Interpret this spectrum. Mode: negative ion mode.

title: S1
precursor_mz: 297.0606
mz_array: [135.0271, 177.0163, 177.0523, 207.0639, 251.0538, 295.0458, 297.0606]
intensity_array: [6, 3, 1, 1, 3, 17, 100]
Losses from the precursor: CH2O2 to 251.0538. Ranked ion formulas (unconfirmed): C14H17O3S2- (71% of fragment height); C14H9N4O4- (100% of fragment height).
